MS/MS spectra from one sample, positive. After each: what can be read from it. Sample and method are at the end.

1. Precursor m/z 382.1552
263.0054:5 251.1131:7 250.1090:20 227.1005:5 216.9813:5 194.0498:43[C7H8N5S+ loss of C9H16O4] 184.0464:6[C5H6N5O3+ loss of C11H18OS] 182.0488:100[C6H8N5S+] 152.0551:8 134.0478:12[C7H6N2O+•]
-> Likely CSc1nc(NCC=C(C)C)c2ncn(C3OC(CO)C(O)C3O)c2n1 (C16H23N5O4S, [M+H]+). Class: Purine nucleosides. Retention 4.6 min.
Chance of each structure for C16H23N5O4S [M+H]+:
CSc1nc(NCC=C(C)C)c2ncn(C3OC(CO)C(O)C3O)c2n1: 0.76
none of these: 0.24

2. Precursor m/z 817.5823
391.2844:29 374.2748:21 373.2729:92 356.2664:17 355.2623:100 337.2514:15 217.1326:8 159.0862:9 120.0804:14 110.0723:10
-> By mass alone: 120.0804 C8H10N+. Retention 5.0 min.

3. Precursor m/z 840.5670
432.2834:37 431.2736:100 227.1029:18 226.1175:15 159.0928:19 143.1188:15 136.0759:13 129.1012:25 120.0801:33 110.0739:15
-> By mass alone: 136.0759 C8H10NO+, 120.0801 C8H10N+. Retention 5.0 min.

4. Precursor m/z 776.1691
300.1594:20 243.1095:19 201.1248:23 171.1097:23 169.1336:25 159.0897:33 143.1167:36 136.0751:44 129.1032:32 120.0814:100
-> By mass alone: 169.1336 C9H17N2O+. Retention 5.0 min.

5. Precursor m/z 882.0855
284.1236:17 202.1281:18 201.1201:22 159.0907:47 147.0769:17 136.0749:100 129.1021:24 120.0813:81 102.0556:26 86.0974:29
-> By mass alone: 159.0907 C10H11N2+, 129.1021 C6H13N2O+, 120.0813 C8H10N+, 102.0556 C4H8NO2+. Retention 5.1 min.

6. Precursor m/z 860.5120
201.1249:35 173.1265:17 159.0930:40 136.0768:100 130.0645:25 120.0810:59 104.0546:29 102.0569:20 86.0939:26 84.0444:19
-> By mass alone: 130.0645 C9H8N+, 120.0810 C8H10N+, 84.0444 C4H6NO+. Retention 5.1 min.

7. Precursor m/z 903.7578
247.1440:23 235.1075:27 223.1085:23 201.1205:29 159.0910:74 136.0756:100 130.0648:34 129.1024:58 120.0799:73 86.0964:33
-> By mass alone: 159.0910 C10H11N2+, 136.0756 C8H10NO+, 130.0648 C9H8N+, 129.1024 C6H13N2O+, 120.0799 C8H10N+, 86.0964 C5H12N+. Retention 5.1 min.

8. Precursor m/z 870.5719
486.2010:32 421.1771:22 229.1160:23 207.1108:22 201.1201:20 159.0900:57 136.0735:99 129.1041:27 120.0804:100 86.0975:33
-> By mass alone: 120.0804 C8H10N+. Retention 5.2 min.

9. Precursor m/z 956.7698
541.1974:12 316.1522:13[C18H22NO4+] 279.1003:19[C18H15O3+] 265.1206:13[C18H17O2+] 251.1033:12 243.1092:11[C11H17NO5+•] 159.0930:37 136.0757:100 130.0633:18 120.0806:24
-> Ion formula probably C62H102NO6+. Retention 5.2 min.

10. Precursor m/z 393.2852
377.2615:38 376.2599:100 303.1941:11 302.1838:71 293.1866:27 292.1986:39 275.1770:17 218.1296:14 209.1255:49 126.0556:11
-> Neutral losses: NH3 to 376.2599. By mass alone: 126.0556 C6H8NO2+. Retention 5.6 min.

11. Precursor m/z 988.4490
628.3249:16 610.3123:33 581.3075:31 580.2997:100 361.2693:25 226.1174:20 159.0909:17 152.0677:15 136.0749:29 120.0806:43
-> By mass alone: 159.0909 C10H11N2+, 120.0806 C8H10N+. Retention 5.7 min.

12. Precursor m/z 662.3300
578.2832:15 360.2631:23[C19H39NO3P+] 359.2552:87[C23H35O3+] 294.0700:27 220.0381:23 206.1006:42[C8H16NO5+] 188.0907:100[C8H14NO4+] 152.0694:37[C8H10NO2+] 140.0692:27[C7H10NO2+] 122.0599:26[C7H8NO+]
-> Ion formula probably C31H53NO12P+. Retention 5.8 min.
Chance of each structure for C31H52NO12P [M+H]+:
CCC=CCC=CCC=CCC=CCC=CCCCC(=O)OCC(O)COP(=O)(O)OCCNCC1(O)OCC(O)C(O)C1O (in silico): 0.11
CCC=CCC=CCC=CCC=CCC=CCCCC(=O)OC(CO)COP(=O)(O)OCCNCC1(O)OCC(O)C(O)C1O (in silico): 0.05
none of these: 0.84

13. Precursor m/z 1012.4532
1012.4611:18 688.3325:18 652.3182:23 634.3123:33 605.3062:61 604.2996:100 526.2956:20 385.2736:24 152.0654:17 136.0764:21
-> Unassigned. Retention 5.8 min.

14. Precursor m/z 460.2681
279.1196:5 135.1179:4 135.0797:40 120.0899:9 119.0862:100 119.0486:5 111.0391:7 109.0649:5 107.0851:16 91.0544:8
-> By mass alone: 119.0862 C9H11+, 107.0851 C8H11+, 91.0544 C7H7+. Retention 5.8 min.

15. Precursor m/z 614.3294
530.2900:11 312.2619:24 311.2574:100[C19H35O3+] 220.0368:14[C7H11NO5P+] 206.1022:12[C8H16NO5+] 188.0899:63 170.0797:15[C8H12NO3+] 152.0697:33[C8H10NO2+] 140.0690:15 122.0569:13
-> Ion C27H53NO12P+, likely [M+H]+ of C27H52NO12P; structure open. Class: Glycerophospholipids. Retention 5.8 min.
Chance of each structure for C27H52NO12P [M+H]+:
CCCCCCC=CCCCCCCCC(=O)OCC(O)COP(=O)(O)OCCNCC1(O)OCC(O)C(O)C1O (in silico): 0.13
CCCCCCC=CCCCCCCCC(=O)OC(CO)COP(=O)(O)OCCNCC1(O)OCC(O)C(O)C1O (in silico): 0.06
none of these: 0.81

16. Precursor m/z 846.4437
437.1931:22[C26H29O6+] 416.2164:14 415.2137:100 281.1375:47[C15H21O5+] 136.0744:12[C8H10NO+] 135.0784:23 129.0992:11 120.0812:20[C8H10N+] 119.0849:55[C9H11+] 84.0449:11[C4H6NO+]
-> Ion formula probably C48H64NO12+. Another ion of the same compound would help confirm this. Retention 5.8 min.

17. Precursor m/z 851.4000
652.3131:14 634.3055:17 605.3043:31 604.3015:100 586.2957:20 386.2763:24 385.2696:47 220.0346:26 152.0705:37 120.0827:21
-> By mass alone: 152.0705 C8H10NO2+. Retention 5.9 min.

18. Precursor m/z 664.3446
622.0364:4 362.2750:27 361.2719:100[C23H37O3+] 286.0709:3 269.2266:5[C20H29+] 268.0573:6[C8H15NO7P+] 220.0355:22[C7H11NO5P+] 203.1787:11[C15H23+] 188.0898:11 119.0850:4[C9H11+]
-> Ion C31H55NO12P+, likely [M+H]+ of C31H54NO12P; structure open. Retention 5.9 min.
Chance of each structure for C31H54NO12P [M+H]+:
CCCCCC=CCC=CCC=CCC=CCCCC(=O)OC(CO)COP(=O)(O)OCCNCC1(O)OCC(O)C(O)C1O (in silico): 0.15
CCCCCC=CCC=CCC=CCC=CCCCC(=O)OCC(O)COP(=O)(O)OCCNCC1(O)OCC(O)C(O)C1O (in silico): 0.05
none of these: 0.80

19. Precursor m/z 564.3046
507.2341:5 506.2390:19[C25H40NaO7P+•] 505.2319:100[C25H39NaO7P+ loss of C3H9N] 359.2571:8[C23H35O3+] 184.0721:35 146.9812:26[C2H5NaO4P+] 129.0726:5 104.1063:83[C5H14NO+] 91.0521:5 86.0957:14[C5H12N+]
-> Likely the lipid LPC 20:5 (C28H48NO7P, [M+Na]+). Retention 6.0 min.

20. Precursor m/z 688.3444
605.3041:17[C29H50O11P+ loss of C4H5NO] 604.3013:34[C32H47NO8P+ loss of CH8O4] 386.2764:28 385.2717:100 220.0369:30[C7H11NO5P+] 206.1018:26[C8H16NO5+] 188.0905:88[C8H14NO4+] 152.0704:25[C8H10NO2+] 140.0700:30[C7H10NO2+] 122.0601:23[C7H8NO+]
-> Tentatively CCC=CCC=CCC=CCC=CCC=CCC=CCCC(=O)OC(CO)COP(=O)(O)OCCNCC1(O)OCC(O)C(O)C1O or a related isomer (C33H54NO12P, [M+H]+). Retention 6.0 min.
Chance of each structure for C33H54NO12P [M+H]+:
CCC=CCC=CCC=CCC=CCC=CCC=CCCC(=O)OC(CO)COP(=O)(O)OCCNCC1(O)OCC(O)C(O)C1O: 0.37
CCC=CCC=CCC=CCC=CCC=CCC=CCCC(=O)OCC(O)COP(=O)(O)OCCNCC1(O)OCC(O)C(O)C1O: 0.33
none of these: 0.30

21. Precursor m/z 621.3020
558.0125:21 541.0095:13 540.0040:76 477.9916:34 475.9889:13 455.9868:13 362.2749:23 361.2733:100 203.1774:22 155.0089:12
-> A weak lead: LPI 20:4, C29H49O12P, [M+H]+. Some main peaks are unassigned, so the spectrum may be mixed. Retention 6.1 min.

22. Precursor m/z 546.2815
361.2728:89[C23H37O3+ loss of C3H8NO6P] 203.1767:23 184.0730:100 175.1490:20 133.1008:20[C10H13+] 131.0854:25[C10H11+] 129.0534:19[C6H9O3+] 119.0848:22[C9H11+] 105.0700:28[C8H9+] 95.0836:24
-> A weak lead: LPS 20:4, C26H44NO9P, [M+H]+. Retention 6.1 min.

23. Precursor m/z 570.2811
386.2782:36 385.2745:100[C25H37O3+ loss of C3H8NO6P] 207.9948:25 145.1019:31 135.1138:17 133.1002:30[C10H13+] 119.0840:32 117.0693:23[C9H9+] 105.0683:21 93.0698:17[C7H9+]
-> Likely the lipid LPS 22:6 (C28H44NO9P, [M+H]+). Retention 6.1 min.

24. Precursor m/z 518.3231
518.3260:6[C26H49NO7P+ precursor] 497.2093:4 479.1906:4 458.2303:4 457.2299:10 185.0755:5 184.0733:100 146.9805:8 104.1070:26[C5H14NO+] 86.0964:6[C5H12N+]
-> Ion C26H49NO7P+, likely [M+H]+ of C26H48NO7P; structure open. Class: Glycerophospholipids. Retention 6.1 min.

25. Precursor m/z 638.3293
497.2049:9 362.2750:18 361.2723:100[C23H37O3+] 335.0748:11 287.2375:15[C20H31O+] 270.2294:10 269.2228:16 261.0372:13 203.1782:19[C15H23+] 173.0225:10
-> Likely the lipid LPI 20:4 (C29H49O12P, [M+NH4]+). Retention 6.1 min.

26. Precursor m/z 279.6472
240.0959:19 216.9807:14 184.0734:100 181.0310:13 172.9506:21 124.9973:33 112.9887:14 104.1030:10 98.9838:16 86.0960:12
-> Unassigned. Retention 6.1 min.

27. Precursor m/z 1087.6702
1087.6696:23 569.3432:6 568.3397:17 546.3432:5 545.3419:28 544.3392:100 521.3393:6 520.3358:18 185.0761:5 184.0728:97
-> Composition C56H101N2O14P2+; not identified further. Some main peaks are unassigned, so the spectrum may be mixed. Retention 6.2 min.

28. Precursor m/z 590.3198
550.3253:10 532.2499:37 531.2472:100[C27H41NaO7P+ loss of C3H9N] 407.2506:7 385.2708:10 184.0711:11 166.0600:6 164.9896:7 146.9817:44[C2H5NaO4P+] 104.1063:72[C5H14NO+]
-> A weak lead: LPC 22:6, C30H50NO7P, [M+Na]+. Retention 6.3 min.

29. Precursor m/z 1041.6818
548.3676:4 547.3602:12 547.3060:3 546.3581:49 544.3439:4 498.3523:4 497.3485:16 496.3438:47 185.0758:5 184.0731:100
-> Ion formula probably C52H101N2O14P2+. The selected precursor is its M+2 isotope peak. Retention 6.4 min.

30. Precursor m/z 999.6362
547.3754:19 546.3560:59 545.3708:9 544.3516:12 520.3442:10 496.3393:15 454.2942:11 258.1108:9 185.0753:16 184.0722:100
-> No confident match or formula. Retention 6.4 min.

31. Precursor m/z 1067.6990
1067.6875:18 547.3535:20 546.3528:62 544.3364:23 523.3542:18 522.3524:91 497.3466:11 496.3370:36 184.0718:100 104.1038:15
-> Ion formula probably C54H105N2O14P2+. Another ion of the same compound would help confirm this. Some main peaks are unassigned, so the spectrum may be mixed. Retention 6.5 min.

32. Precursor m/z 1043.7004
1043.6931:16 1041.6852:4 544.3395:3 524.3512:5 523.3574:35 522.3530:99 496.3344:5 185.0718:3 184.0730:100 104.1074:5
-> Composition C52H105N2O14P2+; not identified further. Some main peaks are unassigned, so the spectrum may be mixed. Retention 6.6 min.

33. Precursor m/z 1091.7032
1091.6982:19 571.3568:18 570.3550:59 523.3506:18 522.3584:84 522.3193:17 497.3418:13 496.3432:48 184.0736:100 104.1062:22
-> Ion formula probably C56H105N2O14P2+. Another ion of the same compound would help confirm this. Some main peaks are unassigned, so the spectrum may be mixed. Retention 6.6 min.

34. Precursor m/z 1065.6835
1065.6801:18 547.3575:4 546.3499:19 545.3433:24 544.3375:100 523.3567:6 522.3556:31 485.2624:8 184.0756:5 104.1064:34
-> Composition C52H104N2NaO14P2+; not identified further. Some main peaks are unassigned, so the spectrum may be mixed. Retention 6.6 min.

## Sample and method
Source: Mus musculus
Acquired on: maXis
Run details: material: liver; treatment: antibiotics and bile acid gavage
Study: Antibiotic Mice Liver data
Tags: Antibiotics, Gavage, Bile acids
MassIVE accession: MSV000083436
